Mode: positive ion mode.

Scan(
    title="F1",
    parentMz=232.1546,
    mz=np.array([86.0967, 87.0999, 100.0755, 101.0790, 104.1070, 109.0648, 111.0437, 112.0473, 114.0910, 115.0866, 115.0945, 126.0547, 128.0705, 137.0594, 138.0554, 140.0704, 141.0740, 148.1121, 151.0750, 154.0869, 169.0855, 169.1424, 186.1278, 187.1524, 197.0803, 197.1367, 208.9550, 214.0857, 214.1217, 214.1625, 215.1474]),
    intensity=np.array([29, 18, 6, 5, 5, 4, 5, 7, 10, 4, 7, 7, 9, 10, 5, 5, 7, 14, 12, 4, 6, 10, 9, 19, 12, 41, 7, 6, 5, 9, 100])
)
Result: Best ion formula, uncertain: C11H22NO4+. Observed at 147 s.

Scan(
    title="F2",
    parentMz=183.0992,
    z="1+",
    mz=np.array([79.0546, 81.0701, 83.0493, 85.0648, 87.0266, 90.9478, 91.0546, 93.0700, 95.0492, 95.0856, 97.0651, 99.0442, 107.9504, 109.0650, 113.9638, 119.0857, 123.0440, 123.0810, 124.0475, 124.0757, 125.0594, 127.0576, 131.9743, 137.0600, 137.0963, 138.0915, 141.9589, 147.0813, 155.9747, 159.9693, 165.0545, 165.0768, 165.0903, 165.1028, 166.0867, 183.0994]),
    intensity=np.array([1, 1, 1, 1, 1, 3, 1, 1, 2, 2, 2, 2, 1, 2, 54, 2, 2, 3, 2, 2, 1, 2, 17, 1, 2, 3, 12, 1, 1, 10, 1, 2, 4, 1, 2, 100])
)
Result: Best ion formula, uncertain: C6H11N6O+. The call may need more than this one scan. Observed at 152 s.

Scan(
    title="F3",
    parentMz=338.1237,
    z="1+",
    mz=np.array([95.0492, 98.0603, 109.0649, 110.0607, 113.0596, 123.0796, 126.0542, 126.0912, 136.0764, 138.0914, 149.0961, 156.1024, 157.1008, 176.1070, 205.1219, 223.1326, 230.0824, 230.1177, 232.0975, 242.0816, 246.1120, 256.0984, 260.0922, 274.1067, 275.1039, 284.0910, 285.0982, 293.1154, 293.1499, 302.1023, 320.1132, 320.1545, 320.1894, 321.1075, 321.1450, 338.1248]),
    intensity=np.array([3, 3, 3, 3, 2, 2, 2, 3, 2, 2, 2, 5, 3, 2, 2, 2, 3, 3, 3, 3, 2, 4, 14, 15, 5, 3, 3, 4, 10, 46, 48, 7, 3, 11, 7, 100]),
    label=["C6H7O+", "C5H8NO+", "C7H9O+", "C6H8NO+", "C6H9O2+", "C8H11O+", "C6H8NO2+", "C7H12NO+", "C8H10NO+", "C8H12NO+", "C10H13O+", "C8H14NO2+", "C12H13+", "C11H14NO+", "C13H17O2+", "C13H19O3+", "C13H12NO3+", "C14H16NO2+", "C13H14NO3+", "C14H12NO3+ (C2H8O4 lost)", "C14H16NO3+ (C2H4O4 lost)", "", "C14H14NO4+ (C2H6O3 lost)", "", "", "C16H14NO4+ (3 H2O lost)", "C13H17O7+ (C3H3N lost)", "", "", "C16H16NO5+ (2 H2O lost)", "C16H18NO6+ (H2O lost)", "", "", "", "", "C16H20NO7+ (precursor)"]
)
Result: Ion C16H20NO7+, likely [M+H]+ of C16H19NO7; structure open. Observed at 154 s.

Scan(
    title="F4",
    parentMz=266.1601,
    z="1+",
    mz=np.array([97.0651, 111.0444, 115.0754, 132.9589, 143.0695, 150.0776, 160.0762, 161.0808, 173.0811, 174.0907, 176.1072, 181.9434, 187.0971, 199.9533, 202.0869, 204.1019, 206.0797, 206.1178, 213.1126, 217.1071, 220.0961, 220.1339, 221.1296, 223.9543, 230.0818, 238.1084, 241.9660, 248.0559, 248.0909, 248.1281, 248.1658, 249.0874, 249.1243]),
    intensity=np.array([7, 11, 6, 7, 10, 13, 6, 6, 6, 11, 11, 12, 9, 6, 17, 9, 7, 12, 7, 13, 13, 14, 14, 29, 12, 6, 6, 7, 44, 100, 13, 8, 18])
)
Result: Ion C11H24NO6+, likely [M+NH4]+ of C11H20O6; structure open. Observed at 157 s.

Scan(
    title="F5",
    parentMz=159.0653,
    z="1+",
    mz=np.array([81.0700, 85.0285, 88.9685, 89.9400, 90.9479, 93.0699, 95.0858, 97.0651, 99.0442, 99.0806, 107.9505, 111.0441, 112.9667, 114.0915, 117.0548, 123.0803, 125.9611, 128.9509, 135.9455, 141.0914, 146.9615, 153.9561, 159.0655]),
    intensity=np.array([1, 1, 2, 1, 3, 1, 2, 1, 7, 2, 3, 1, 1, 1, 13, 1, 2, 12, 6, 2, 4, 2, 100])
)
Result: Ion C7H11O4+, likely [M+H]+ of C7H10O4; structure open. Observed at 158 s.

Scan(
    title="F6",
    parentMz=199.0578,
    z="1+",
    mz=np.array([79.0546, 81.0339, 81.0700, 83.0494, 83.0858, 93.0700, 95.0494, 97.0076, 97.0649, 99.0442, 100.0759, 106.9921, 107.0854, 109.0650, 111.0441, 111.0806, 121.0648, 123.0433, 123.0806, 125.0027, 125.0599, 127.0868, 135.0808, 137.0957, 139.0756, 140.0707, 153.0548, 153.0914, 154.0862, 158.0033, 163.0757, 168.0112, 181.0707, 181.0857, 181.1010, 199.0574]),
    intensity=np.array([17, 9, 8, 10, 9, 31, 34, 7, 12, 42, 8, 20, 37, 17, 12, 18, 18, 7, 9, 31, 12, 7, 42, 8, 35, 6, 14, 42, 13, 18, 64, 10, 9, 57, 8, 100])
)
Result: Best ion formula, uncertain: C7H12NaO5+. Another ion of the same compound would help confirm this. Observed at 159 s.

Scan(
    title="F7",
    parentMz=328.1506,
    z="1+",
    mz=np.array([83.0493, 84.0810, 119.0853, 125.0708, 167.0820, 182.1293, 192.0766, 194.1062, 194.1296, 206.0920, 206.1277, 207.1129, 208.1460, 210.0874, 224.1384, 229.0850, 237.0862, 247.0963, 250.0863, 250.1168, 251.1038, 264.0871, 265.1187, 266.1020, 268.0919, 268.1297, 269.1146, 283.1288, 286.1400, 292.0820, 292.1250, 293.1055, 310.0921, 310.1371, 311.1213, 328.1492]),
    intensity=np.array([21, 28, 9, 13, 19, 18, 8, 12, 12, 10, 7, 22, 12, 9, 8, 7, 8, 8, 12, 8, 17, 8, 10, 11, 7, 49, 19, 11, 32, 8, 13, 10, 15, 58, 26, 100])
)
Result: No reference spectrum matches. No confident formula. Neutral losses: C2H2O to 286.1400, CH3NO to 283.1288, C2H4O2 to 268.1297, C8H13NO5 to 125.0708. Fragments with one fitting formula: 167.0820 C8H11N2O2+, 125.0708 C6H9N2O+, 119.0853 C9H11+, 84.0810 C5H10N+, 83.0493 C5H7O+. Often a marker: 84.0810 (lysine or pipecolate immonium); isomers are possible. Observed at 161 s.

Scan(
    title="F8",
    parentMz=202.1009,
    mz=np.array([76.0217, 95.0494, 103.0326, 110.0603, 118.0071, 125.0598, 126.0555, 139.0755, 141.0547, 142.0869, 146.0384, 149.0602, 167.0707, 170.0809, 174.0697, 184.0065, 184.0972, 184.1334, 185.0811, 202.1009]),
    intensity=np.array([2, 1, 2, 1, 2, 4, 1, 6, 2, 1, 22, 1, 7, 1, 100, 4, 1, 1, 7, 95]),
    label=["", "", "", "", "", "", "", "", "", "", "C4H8N3OS+ (C4H8 lost)", "", "", "", "C6H12N3OS+ (C2H4 lost)", "", "", "", "", "C8H16N3OS+ (precursor)"]
)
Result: Ion C8H16N3OS+, likely [M+H]+ of C8H15N3OS; structure open. Observed at 170 s.
Candidates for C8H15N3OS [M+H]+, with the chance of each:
- CCN=c1sn(CC)c(=O)n1CC (in silico), p=7%
- CCn1c(=O)n(CC)n(CC)c1=S (in silico), p=4%
- other, p=89%

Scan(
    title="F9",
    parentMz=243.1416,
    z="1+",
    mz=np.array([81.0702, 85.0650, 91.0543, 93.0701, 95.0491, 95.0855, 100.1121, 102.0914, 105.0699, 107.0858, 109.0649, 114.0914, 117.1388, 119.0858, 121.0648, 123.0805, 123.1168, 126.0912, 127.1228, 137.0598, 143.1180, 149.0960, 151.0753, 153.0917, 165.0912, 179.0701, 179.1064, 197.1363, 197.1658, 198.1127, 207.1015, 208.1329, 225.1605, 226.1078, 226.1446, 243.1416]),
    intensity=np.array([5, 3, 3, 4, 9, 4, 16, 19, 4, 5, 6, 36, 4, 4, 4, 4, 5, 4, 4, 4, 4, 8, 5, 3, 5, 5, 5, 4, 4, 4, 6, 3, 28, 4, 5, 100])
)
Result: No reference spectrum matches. No confident formula. Neutral losses: CH2O2 to 197.1363. Fragments with one fitting formula: 153.0917 C9H13O2+, 143.1180 C7H15N2O+, 123.1168 C9H15+, 123.0805 C8H11O+, 117.1388 C6H17N2+, 114.0914 C6H12NO+, 109.0649 C7H9O+, 107.0858 C8H11+, 102.0914 C5H12NO+, 95.0855 C7H11+, 95.0491 C6H7O+, 93.0701 C7H9+, 85.0650 C5H9O+, 81.0702 C6H9+. Observed at 172 s.

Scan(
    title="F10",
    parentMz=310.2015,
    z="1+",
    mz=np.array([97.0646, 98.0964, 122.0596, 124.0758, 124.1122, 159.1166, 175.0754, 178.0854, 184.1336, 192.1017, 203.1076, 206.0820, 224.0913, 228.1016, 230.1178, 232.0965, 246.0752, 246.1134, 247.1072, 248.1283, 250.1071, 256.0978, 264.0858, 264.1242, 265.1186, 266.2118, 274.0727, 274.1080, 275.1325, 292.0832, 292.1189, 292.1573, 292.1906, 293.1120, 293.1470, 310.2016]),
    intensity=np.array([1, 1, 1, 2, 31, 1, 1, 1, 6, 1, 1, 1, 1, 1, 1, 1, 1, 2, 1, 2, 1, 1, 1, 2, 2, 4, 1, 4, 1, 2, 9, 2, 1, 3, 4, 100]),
    label=["", "", "", "C7H10NO+", "C8H14N+", "", "", "", "C10H18NO2+", "", "", "", "", "", "", "", "", "", "", "C14H18NO3+ (C3H10O lost)", "", "", "", "", "", "C16H28NO2+ (CO2 lost)", "", "", "", "", "", "", "", "", "", "C17H28NO4+ (precursor)"]
)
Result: Best ion formula, uncertain: C17H28NO4+. This scan alone may not settle the call. Observed at 173 s.

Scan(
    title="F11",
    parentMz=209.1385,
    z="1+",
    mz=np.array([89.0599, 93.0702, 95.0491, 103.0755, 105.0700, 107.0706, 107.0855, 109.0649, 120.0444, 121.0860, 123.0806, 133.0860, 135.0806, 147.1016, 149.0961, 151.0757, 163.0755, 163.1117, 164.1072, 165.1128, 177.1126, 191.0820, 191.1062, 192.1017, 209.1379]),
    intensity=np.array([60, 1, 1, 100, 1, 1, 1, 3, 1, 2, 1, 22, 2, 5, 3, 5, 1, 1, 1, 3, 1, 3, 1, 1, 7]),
    label=["C4H9O2+", "", "", "C5H11O2+ from *CCOCCOC", "", "", "", "", "", "", "", "C6H13O3+ (C3H8O2 lost)", "", "C7H15O3+ from *CCOCCOCCOC", "", "", "", "", "", "", "", "", "", "", "C9H21O5+ (precursor)"]
)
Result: Likely COCCOCCOCCOCCO (C9H20O5, [M+H]+). Likely class: Organooxygen compounds. Observed at 173 s.
Candidates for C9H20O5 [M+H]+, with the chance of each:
- COCCOCCOCCOCCO, p=82%
- other, p=18%

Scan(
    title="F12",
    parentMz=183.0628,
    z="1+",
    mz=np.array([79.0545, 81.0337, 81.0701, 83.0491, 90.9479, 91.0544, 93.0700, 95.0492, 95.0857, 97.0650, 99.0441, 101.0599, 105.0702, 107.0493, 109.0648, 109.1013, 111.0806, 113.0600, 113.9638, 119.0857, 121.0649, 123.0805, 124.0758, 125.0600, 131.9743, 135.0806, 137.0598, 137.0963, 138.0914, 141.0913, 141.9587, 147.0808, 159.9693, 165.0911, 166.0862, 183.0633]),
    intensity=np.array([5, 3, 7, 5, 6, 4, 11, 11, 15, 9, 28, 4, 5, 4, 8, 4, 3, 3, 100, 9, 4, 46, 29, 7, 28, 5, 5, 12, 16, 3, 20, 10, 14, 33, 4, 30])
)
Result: Best ion formula, uncertain: C7H12NaO4+. This scan alone may not settle the call. Much of the strong signal is not assigned to this ion. Observed at 176 s.

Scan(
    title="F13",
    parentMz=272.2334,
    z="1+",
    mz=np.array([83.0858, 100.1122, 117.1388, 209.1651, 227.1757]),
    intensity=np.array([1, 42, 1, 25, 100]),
    label=["", "C6H14N+", "", "C12H21N2O+ (C2H9NO lost)", "C12H23N2O2+ (C2H7N lost)"]
)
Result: Best ion formula, uncertain: C14H30N3O2+. This scan alone may not settle the call. Observed at 185 s.

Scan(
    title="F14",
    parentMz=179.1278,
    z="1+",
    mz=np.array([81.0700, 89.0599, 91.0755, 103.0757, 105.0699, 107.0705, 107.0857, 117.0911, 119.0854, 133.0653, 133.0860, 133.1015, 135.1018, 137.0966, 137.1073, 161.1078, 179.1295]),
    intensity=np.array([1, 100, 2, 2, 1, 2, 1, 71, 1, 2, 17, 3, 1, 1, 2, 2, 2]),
    label=["", "C4H9O2+ (C4H10O2 lost)", "", "", "", "", "", "C6H13O2+ (C2H6O2 lost)", "", "", "C6H13O3+ (C2H6O lost)", "", "", "", "", "", "C8H19O4+ (precursor)"]
)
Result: [M+H]+ of C8H18O4; best candidate, uncertain: 2-[2-(2-Ethoxyethoxy)ethoxy]ethanol, CCOCCOCCOCCO. Observed at 185 s.
Candidates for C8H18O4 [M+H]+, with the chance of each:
- 2-[2-(2-Ethoxyethoxy)ethoxy]ethanol, CCOCCOCCOCCO, p=60%
- 2-(2-(2-ethoxyethoxy)ethoxy)ethanol, COCCOCCOCCOC, p=10%
- other, p=30%

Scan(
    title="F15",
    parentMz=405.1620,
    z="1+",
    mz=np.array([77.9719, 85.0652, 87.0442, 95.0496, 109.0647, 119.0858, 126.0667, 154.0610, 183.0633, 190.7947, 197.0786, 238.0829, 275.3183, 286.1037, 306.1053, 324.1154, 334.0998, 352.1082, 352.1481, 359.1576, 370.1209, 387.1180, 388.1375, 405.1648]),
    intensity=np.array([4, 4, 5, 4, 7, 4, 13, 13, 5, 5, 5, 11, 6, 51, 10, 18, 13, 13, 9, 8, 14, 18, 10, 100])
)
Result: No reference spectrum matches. No confident formula. Neutral losses: CH2O2 to 359.1576. Fragments with one fitting formula: 154.0610 C6H8N3O2+, 126.0667 C5H8N3O+, 119.0858 C9H11+, 109.0647 C7H9O+, 95.0496 C6H7O+, 87.0442 C4H7O2+, 85.0652 C5H9O+. Observed at 186 s.

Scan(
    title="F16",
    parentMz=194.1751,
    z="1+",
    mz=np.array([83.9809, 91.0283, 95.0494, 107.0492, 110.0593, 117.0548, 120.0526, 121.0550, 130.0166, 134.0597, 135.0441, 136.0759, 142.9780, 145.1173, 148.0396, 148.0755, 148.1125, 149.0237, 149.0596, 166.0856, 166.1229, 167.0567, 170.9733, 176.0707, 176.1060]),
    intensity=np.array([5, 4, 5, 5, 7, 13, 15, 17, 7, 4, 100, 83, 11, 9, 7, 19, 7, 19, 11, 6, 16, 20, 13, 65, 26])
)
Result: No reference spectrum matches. No confident formula. Observed at 196 s.

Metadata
Source given for the study: environmental samples
Acquired on: Q Exactive
Study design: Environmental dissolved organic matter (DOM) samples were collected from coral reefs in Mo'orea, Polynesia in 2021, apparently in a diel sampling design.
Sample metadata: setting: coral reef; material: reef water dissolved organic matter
Data set: Moorea2021 Diel PearlJam Recharge
